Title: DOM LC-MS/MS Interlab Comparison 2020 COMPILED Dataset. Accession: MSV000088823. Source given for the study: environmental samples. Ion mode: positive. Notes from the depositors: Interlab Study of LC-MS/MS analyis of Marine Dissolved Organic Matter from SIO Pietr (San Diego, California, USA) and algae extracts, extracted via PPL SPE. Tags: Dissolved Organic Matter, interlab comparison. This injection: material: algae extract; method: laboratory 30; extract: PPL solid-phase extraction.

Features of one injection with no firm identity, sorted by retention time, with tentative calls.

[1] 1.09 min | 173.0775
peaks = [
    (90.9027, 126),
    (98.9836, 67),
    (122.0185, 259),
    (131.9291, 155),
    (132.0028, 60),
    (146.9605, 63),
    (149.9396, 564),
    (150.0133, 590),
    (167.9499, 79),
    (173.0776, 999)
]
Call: Likely inorganic or metal-containing ion. A better scan would help confirm this.

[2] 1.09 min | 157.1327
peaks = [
    (70.0648, 113, "C4H8N+ loss of C4H9NO"),
    (97.0070, 15),
    (97.0755, 16),
    (98.0596, 15),
    (106.9913, 48),
    (115.0859, 999, "C5H11N2O+ loss of C3H6"),
    (116.0894, 17),
    (125.0018, 72),
    (139.0858, 50),
    (157.1326, 131, "precursor")
]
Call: Likely formula C8H16N2O ([M+H]+, ion C8H17N2O+).

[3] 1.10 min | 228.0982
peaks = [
    (80.9475, 34),
    (86.0596, 20),
    (129.1017, 23),
    (143.1174, 29),
    (162.1268, 73),
    (184.1088, 999, "C11H15NNa+ loss of CO2"),
    (200.9178, 17),
    (210.1103, 17),
    (210.1481, 14),
    (228.0988, 676, "precursor")
]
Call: Likely formula C12H15NO2 ([M+Na]+, ion C12H15NNaO2+). This ion alone may not settle the call.

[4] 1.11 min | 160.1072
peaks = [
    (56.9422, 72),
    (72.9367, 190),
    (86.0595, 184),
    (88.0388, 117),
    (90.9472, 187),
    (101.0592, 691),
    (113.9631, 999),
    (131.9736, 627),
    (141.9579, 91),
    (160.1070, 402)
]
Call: Likely formula C6H13N3O2 ([M+H]+, ion C6H14N3O2+). Much of the strong signal is not assigned to this ion.

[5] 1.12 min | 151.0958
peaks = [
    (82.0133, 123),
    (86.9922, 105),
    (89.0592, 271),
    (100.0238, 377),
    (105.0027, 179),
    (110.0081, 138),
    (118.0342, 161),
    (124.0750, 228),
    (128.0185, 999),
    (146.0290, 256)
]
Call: Composition C6H15O4+; not identified further. Much of the strong signal is not assigned to this ion.

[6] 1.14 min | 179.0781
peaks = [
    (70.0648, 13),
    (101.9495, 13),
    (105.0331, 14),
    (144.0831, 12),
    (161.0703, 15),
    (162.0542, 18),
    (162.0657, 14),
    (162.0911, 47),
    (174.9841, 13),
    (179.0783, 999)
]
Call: Composition C7H12N2NaO2+; not identified further. This ion alone may not settle the call.

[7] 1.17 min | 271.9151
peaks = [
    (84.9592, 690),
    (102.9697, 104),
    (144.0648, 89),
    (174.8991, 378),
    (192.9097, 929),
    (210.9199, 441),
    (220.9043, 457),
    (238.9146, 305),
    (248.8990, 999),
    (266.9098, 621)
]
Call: Likely inorganic or metal-containing ion.

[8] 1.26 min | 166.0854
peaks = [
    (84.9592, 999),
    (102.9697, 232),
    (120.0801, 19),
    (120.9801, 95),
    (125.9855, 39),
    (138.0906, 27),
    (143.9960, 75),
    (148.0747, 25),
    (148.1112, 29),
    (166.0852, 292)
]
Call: Composition C9H12NO2+; not identified further. Much of the strong signal is not assigned to this ion.

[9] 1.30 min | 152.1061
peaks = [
    (58.0651, 158, "C3H8N+ loss of C6H6O"),
    (59.0729, 209),
    (101.0246, 138),
    (124.0750, 344, "C7H10NO+ loss of C2H4"),
    (129.0195, 388),
    (130.0160, 176),
    (134.0593, 389),
    (134.0956, 999, "C9H12N+ loss of H2O"),
    (147.0301, 117),
    (152.1060, 733, "precursor")
]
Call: Likely formula C9H13NO ([M+H]+, ion C9H14NO+).

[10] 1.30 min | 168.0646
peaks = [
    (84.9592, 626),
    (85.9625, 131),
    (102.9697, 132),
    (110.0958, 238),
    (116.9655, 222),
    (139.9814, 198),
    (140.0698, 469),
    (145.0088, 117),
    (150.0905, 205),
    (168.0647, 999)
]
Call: Likely formula C8H9NO3 ([M+H]+, ion C8H10NO3+).

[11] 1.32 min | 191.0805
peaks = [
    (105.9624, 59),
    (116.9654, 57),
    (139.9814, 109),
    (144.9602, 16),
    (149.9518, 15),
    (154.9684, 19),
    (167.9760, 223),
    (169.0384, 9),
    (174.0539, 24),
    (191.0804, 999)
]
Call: Likely inorganic or metal-containing ion.

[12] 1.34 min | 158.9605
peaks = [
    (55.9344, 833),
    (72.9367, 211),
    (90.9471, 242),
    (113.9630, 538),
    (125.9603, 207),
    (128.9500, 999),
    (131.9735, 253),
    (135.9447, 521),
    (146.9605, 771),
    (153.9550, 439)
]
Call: Likely inorganic or metal-containing ion.

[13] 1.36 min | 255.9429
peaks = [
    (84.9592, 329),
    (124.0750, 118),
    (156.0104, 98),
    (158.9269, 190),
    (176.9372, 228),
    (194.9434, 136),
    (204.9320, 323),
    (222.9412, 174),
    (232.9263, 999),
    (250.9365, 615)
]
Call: Likely inorganic or metal-containing ion.

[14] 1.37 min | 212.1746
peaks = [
    (72.0803, 20, "C4H10N+"),
    (85.0755, 119, "C4H9N2+"),
    (86.0595, 28, "C4H8NO+"),
    (128.1063, 85, "C7H14NO+ loss of C4H8N2"),
    (152.0697, 24),
    (169.0949, 31),
    (184.1183, 84),
    (194.0797, 23),
    (194.1155, 30),
    (212.1747, 999, "precursor")
]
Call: Ion formula probably C11H22N3O+. This ion alone may not settle the call.

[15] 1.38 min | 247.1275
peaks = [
    (72.0172, 25),
    (72.0804, 999, "C4H10N+ valine immonium"),
    (84.0439, 420, "C4H6NO+"),
    (118.0855, 962, "C5H12NO2+"),
    (130.0492, 217, "C5H8NO3+"),
    (156.1011, 53, "C8H14NO2+ loss of C2H5NO3"),
    (184.0959, 311, "C9H14NO3+ loss of CH5NO2"),
    (224.9259, 82),
    (230.1009, 226, "C10H16NO5+ loss of NH3"),
    (247.1269, 278, "precursor")
]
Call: Likely gamma-glutamylvaline, CC(C)C(NC(=O)CCC(N)C(=O)O)C(=O)O (C10H18N2O5, [M+H]+). Class: Carboxylic acids and derivatives.
Ranked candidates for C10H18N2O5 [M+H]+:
0.71 gamma-glutamylvaline, CC(C)C(NC(=O)CCC(N)C(=O)O)C(=O)O
0.04 2-amino-5-[[(1S)-1-carboxybutyl]amino]-5-oxopentanoic acid, CCCC(NC(=O)CCC(N)C(=O)O)C(=O)O
0.25 something else

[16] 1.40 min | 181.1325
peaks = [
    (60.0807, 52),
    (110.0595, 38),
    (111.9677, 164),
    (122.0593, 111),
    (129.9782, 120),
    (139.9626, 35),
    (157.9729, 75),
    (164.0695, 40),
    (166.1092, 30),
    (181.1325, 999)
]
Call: Ion formula probably C10H17N2O+. This ion alone may not settle the call.

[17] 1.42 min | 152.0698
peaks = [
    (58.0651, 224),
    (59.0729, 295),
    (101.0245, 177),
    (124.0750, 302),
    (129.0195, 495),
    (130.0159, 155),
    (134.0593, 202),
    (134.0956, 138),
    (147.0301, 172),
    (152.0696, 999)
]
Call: Composition C8H10NO2+; not identified further.

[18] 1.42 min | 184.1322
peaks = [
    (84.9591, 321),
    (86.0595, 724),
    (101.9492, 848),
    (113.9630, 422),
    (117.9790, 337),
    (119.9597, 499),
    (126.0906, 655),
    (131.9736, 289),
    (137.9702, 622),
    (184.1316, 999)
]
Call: Ion formula probably C10H18NO2+. Much of the strong signal is not assigned to this ion.

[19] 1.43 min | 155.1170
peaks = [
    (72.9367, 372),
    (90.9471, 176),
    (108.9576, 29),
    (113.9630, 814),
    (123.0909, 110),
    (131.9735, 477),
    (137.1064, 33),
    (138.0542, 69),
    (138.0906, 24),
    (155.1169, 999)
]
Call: Composition C8H15N2O+; not identified further. This ion alone may not settle the call. Much of the strong signal is not assigned to this ion.

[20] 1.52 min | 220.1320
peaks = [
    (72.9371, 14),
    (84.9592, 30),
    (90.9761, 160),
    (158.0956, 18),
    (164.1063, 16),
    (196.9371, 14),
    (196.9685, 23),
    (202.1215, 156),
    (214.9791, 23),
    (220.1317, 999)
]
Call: Ion formula probably C13H18NO2+.

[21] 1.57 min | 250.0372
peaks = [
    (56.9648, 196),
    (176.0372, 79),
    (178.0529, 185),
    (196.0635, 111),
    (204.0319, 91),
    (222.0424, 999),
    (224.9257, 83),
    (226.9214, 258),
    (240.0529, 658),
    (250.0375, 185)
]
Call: Reads as calcium adduct ion (CaC10H12NO4+).

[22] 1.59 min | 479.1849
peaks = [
    (80.9475, 35),
    (84.0442, 30),
    (96.0439, 27),
    (98.0595, 36),
    (126.0543, 258, "C6H8NO2+"),
    (138.0542, 999, "C7H8NO2+"),
    (144.0648, 207, "C6H10NO3+"),
    (168.0646, 418, "C8H10NO3+"),
    (186.0751, 400, "C8H12NO4+"),
    (204.0856, 662, "C8H14NO5+")
]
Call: Likely (NAG)(NAM)-None, CC(=O)NC1C(OC2C(CO)OC(O)C(NC(C)=O)C2OC(C)C(=O)O)OC(CO)C(O)C1O or a close isomer (C19H32N2O13, [M+H-H2O]+).
Ranked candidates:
0.48 (NAG)(NAM)-None, CC(=O)NC1C(OC2C(CO)OC(O)C(NC(C)=O)C2OC(C)C(=O)O)OC(CO)C(O)C1O as [M+H-H2O]+
0.07 (NAG)(anNAM)-None, CC(=O)NC1C(OC2C3COC(O3)C(NC(C)=O)C2OC(C)C(=O)O)OC(CO)C(O)C1O as [M+H]+
0.07 beta-MurNAc-(1->4)-GlcpNAc, CC(=O)NC1C(O)OC(CO)C(OC2OC(CO)C(O)C(OC(C)C(=O)O)C2NC(C)=O)C1O as [M+H-H2O]+
0.03 CC(=O)NC1C(OC(=O)C(C)OC2C(O)C(CO)OC(O)C2NC(C)=O)OC(CO)C(O)C1O as [M+H-H2O]+
0.35 something else

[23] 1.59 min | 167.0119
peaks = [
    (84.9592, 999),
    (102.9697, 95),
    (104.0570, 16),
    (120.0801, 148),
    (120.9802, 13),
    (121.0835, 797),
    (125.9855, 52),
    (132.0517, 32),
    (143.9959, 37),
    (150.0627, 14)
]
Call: Likely inorganic or metal-containing ion. A better scan would help confirm this.

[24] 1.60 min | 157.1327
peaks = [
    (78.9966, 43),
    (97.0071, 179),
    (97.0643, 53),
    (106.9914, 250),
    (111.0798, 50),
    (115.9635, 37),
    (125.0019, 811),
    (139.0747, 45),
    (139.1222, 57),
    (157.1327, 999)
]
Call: Ion formula probably C8H17N2O+. This spectrum alone may not be enough to confirm it. Much of the strong signal is not assigned to this ion.

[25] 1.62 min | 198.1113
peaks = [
    (96.0802, 295, "C6H10N+"),
    (110.0958, 167, "C7H12N+ loss of C3H4O3"),
    (125.0017, 36),
    (138.0905, 55, "C8H12NO+ loss of C2H4O2"),
    (140.0698, 116, "C7H10NO2+ loss of C3H6O"),
    (152.1061, 71, "C9H14NO+ loss of CH2O2"),
    (166.0491, 64),
    (174.9838, 192),
    (180.1008, 435, "C10H14NO2+ loss of H2O"),
    (198.1113, 999, "precursor")
]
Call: Likely formula C10H15NO3 ([M+H]+, ion C10H16NO3+).

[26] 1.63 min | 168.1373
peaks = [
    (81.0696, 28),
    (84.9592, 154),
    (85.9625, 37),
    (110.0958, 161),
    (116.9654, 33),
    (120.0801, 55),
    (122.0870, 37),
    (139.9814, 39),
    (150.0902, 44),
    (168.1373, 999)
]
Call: Composition C10H18NO+; not identified further.

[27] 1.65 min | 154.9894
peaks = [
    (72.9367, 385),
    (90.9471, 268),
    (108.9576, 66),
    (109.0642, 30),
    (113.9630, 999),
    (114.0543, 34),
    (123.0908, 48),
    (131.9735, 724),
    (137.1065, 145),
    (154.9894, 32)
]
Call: Likely inorganic or metal-containing ion.

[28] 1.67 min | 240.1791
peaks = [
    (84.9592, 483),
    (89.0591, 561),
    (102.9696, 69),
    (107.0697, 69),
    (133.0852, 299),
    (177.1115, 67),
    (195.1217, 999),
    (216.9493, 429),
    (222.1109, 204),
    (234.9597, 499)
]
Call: [M+NH4]+ of C10H22O5; best candidate, uncertain: 3,6,9,12-Tetraoxatetradecan-1-ol, CCOCCOCCOCCOCCO.

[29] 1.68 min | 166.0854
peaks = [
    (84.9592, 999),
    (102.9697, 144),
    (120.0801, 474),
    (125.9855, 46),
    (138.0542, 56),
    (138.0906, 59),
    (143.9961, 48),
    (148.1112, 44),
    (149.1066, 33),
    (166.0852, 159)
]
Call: Composition C9H12NO2+; not identified further. Much of the strong signal is not assigned to this ion.

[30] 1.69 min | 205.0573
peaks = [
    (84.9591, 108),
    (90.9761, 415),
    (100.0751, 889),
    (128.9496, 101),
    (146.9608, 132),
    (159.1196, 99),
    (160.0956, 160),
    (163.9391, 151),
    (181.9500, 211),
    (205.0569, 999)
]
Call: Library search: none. No formula scored well.
